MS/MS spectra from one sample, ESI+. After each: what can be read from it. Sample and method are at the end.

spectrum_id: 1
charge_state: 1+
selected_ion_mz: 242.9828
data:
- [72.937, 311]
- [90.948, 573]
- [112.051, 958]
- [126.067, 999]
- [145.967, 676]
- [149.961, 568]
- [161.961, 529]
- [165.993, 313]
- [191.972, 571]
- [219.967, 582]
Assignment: Likely inorganic or metal-containing ion. Elutes at 56 s.

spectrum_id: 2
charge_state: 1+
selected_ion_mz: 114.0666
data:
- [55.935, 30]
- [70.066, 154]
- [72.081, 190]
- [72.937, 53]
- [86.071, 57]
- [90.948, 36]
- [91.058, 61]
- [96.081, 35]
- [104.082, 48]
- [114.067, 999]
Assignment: Best ion formula, uncertain: C4H8N3O+. Elutes at 48 s.

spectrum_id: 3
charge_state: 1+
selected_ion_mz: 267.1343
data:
- [61.040, 68]
- [84.081, 297, "C5H10N+ (C8H9NO4 lost)"]
- [96.045, 66, "C5H6NO+ (C8H13NO3 lost)"]
- [126.092, 121, "C7H12NO+ (C6H7NO3 lost)"]
- [130.087, 259, "C6H12NO2+ (C7H7NO2 lost)"]
- [136.062, 88]
- [164.930, 92]
- [172.097, 66, "C8H14NO3+ (C5H5NO lost)"]
- [201.005, 49]
- [267.134, 999, "C13H19N2O4+ (precursor)"]
Assignment: Best ion formula, uncertain: C13H19N2O4+. Elutes at 59 s.
Candidates for C13H19N2O4 [M]+, with the chance of each: CC(=O)NC(CCCC[n+]1cccc(O)c1)C(=O)O (in silico) 0.22; other 0.78

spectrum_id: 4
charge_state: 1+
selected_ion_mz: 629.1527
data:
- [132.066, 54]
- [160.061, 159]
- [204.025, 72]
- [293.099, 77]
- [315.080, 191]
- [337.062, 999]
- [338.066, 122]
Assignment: Fragments with one fitting formula: 160.061 C6H10NO4+, 132.066 C5H10NO3+. No confident formula. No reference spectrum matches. Elutes at 95 s.

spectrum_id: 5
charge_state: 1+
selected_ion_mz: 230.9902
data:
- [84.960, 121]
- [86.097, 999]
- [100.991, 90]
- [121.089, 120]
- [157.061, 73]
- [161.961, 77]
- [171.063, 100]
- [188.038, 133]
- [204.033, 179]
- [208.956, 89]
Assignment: No confident formula. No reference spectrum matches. Elutes at 57 s.

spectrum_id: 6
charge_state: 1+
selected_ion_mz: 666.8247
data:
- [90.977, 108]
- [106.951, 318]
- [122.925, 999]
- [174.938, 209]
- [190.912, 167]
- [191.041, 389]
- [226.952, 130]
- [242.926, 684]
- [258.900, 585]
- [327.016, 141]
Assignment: Likely inorganic or metal-containing ion. Elutes at 36 s.

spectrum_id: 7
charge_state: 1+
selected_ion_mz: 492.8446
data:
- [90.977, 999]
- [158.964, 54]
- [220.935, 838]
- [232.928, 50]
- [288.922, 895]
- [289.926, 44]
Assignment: Likely inorganic or metal-containing ion. Elutes at 34 s.

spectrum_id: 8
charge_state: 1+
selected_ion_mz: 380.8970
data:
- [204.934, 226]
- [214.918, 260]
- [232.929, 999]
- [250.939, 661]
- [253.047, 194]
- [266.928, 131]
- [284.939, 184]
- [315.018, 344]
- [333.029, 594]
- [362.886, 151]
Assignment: Likely inorganic or metal-containing ion. Elutes at 34 s.

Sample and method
Source: Rattus norvegicus
Acquired on: Q Exactive
Time: baseline
Sex: female
Project: Nicotine Feeding Response Metabolomics
